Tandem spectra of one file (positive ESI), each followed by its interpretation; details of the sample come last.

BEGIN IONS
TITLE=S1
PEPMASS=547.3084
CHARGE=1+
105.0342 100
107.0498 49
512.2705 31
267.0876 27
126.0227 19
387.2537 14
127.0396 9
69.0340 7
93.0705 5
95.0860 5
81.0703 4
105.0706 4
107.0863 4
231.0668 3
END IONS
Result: Best ion formula, uncertain: C26H47N2O8S+. This ion alone may not settle the call. RT 5.3 min.
Peak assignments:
- 69.0340: C4H5O+
- 81.0703: C6H9+
- 93.0705: C7H9+
- 95.0860: C7H11+
- 105.0342: C7H5O+
- 105.0706: C8H9+
- 107.0498: C7H7O+
- 126.0227: C2H8NO3S+
- 127.0396: C6H7O3+
- 267.0876: C13H15O6+
- 387.2537: C24H35O4+
- 512.2705: C26H42NO7S+ (loss of H2O + NH3)

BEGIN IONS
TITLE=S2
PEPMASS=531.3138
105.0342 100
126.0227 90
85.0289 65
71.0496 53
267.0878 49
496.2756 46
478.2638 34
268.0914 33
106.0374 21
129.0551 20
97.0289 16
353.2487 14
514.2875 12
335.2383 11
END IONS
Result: Likely formula C26H43NO7S ([M+NH4]+, ion C26H47N2O7S+). Class: Steroids and steroid derivatives. This scan alone may not settle the call. RT 5.3 min.
Ranked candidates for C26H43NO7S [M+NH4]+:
- CC(CCC(=O)NCCS(=O)(=O)O)C1CCC2C3C(=O)C(O)C4CC(O)CCC4(C)C3CCC12C (in silico): 0.13
- 7-oxo-taurodeoxycholate, CC(CCC(=O)NCCS(=O)(=O)O)C1CCC2C3C(=O)CC4CC(O)CCC4(C)C3CC(O)C12C: 0.13
- none of these: 0.74
Peak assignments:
- 71.0496: C4H7O+
- 85.0289: C4H5O2+
- 97.0289: C5H5O2+
- 105.0342: C7H5O+
- 126.0227: C2H8NO3S+
- 129.0551: C6H9O3+
- 267.0878: C13H15O6+
- 478.2638: C26H40NO5S+ (loss of 2 H2O + NH3)
- 496.2756: C26H42NO6S+ (loss of H2O + NH3)
- 514.2875: C26H44NO7S+ (loss of NH3)

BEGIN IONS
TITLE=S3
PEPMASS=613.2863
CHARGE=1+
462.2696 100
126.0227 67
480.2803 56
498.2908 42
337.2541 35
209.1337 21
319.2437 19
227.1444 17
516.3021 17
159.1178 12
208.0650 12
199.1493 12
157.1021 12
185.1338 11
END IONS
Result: Tentatively 3-Sulfocholyltaurine, CC(CCC(=O)NCCS(=O)(=O)O)C1CCC2C3C(O)CC4CC(OS(=O)(=O)O)CCC4(C)C3CC(O)C12C or a related isomer (C26H45NO10S2, [M+NH4]+). RT 5.3 min.
Ranked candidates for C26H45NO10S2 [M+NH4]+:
- 3-Sulfocholyltaurine, CC(CCC(=O)NCCS(=O)(=O)O)C1CCC2C3C(O)CC4CC(OS(=O)(=O)O)CCC4(C)C3CC(O)C12C: 0.26
- CC(CCC(=O)NCCS(=O)(=O)O)C1CCC2C3C(OS(=O)(=O)O)CC4CC(O)CCC4(C)C3CC(O)C12C: 0.16
- none of these: 0.58
Peak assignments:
- 126.0227: C2H8NO3S+
- 157.1021: C12H13+
- 159.1178: C12H15+
- 185.1338: C14H17+
- 199.1493: C15H19+
- 208.0650: C7H14NO4S+
- 227.1444: C16H19O+
- 480.2803: C22H42NO10+
- 516.3021: C26H46NO7S+ (loss of H3NO3S)

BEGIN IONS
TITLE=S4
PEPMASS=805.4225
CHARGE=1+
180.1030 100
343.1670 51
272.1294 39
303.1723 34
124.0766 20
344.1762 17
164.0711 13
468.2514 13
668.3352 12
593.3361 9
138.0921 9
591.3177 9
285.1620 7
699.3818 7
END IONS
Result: Fragments with one fitting formula: 124.0766 C7H10NO+. RT 5.3 min.

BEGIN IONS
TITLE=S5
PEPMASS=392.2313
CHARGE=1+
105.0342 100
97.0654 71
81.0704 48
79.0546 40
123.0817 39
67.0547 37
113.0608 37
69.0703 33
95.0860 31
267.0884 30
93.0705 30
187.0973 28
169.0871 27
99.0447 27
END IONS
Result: Best ion formula, uncertain: C18H34NO8+. RT 5.3 min.
Peak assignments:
- 67.0547: C5H7+
- 69.0703: C5H9+
- 79.0546: C6H7+
- 81.0704: C6H9+
- 93.0705: C7H9+
- 95.0860: C7H11+
- 97.0654: C6H9O+
- 99.0447: C5H7O2+
- 105.0342: C7H5O+
- 113.0608: C6H9O2+
- 123.0817: C8H11O+
- 169.0871: C9H13O3+
- 187.0973: C9H15O4+

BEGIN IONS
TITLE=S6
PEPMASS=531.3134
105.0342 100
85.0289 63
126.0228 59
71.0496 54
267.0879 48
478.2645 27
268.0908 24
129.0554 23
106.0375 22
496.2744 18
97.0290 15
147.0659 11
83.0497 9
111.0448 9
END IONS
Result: Likely formula C26H43NO7S ([M+NH4]+, ion C26H47N2O7S+). Class: Steroids and steroid derivatives. This scan alone may not settle the call. RT 5.3 min.
Ranked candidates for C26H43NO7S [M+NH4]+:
- 7-oxo-taurodeoxycholate, CC(CCC(=O)NCCS(=O)(=O)O)C1CCC2C3C(=O)CC4CC(O)CCC4(C)C3CC(O)C12C: 0.10
- none of these: 0.90
Peak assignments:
- 71.0496: C4H7O+
- 83.0497: C5H7O+
- 85.0289: C4H5O2+
- 97.0290: C5H5O2+
- 105.0342: C7H5O+
- 111.0448: C6H7O2+
- 126.0228: C2H8NO3S+
- 129.0554: C6H9O3+
- 147.0659: C6H11O4+
- 267.0879: C13H15O6+
- 478.2645: C26H40NO5S+ (loss of 2 H2O + NH3)
- 496.2744: C26H42NO6S+ (loss of H2O + NH3)

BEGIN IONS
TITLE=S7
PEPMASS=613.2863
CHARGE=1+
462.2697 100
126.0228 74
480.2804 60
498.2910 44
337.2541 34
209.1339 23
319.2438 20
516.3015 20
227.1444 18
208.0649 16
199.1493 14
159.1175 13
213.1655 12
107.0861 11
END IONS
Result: Tentatively 3-Sulfocholyltaurine, CC(CCC(=O)NCCS(=O)(=O)O)C1CCC2C3C(O)CC4CC(OS(=O)(=O)O)CCC4(C)C3CC(O)C12C or a related isomer (C26H45NO10S2, [M+NH4]+). RT 5.4 min.
Ranked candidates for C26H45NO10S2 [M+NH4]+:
- 3-Sulfocholyltaurine, CC(CCC(=O)NCCS(=O)(=O)O)C1CCC2C3C(O)CC4CC(OS(=O)(=O)O)CCC4(C)C3CC(O)C12C: 0.26
- CC(CCC(=O)NCCS(=O)(=O)O)C1CCC2C3C(OS(=O)(=O)O)CC4CC(O)CCC4(C)C3CC(O)C12C: 0.16
- none of these: 0.58
Peak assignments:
- 107.0861: C8H11+
- 126.0228: C2H8NO3S+
- 159.1175: C12H15+
- 199.1493: C15H19+
- 208.0649: C7H14NO4S+
- 213.1655: C16H21+
- 227.1444: C16H19O+
- 462.2697: C22H40NO9+
- 480.2804: C22H42NO10+
- 516.3015: C26H46NO7S+ (loss of H3NO3S)

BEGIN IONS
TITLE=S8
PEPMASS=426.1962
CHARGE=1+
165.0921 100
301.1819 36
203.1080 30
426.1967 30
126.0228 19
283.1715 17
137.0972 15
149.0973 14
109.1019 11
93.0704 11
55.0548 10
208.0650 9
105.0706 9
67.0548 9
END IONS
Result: Likely formula C21H31NO6S ([M+H]+, ion C21H32NO6S+). RT 5.4 min.
Peak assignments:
- 55.0548: C4H7+
- 67.0548: C5H7+
- 93.0704: C7H9+
- 105.0706: C8H9+
- 109.1019: C8H13+
- 126.0228: C2H8NO3S+
- 137.0972: C9H13O+
- 149.0973: C10H13O+
- 165.0921: C10H13O2+
- 203.1080: C13H15O2+
- 208.0650: C7H14NO4S+
- 283.1715: C19H23O2+
- 301.1819: C19H25O3+
- 426.1967: C21H32NO6S+ precursor

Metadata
Sample origin: Mus musculus
Mass spectrometer: Q Exactive
Dataset: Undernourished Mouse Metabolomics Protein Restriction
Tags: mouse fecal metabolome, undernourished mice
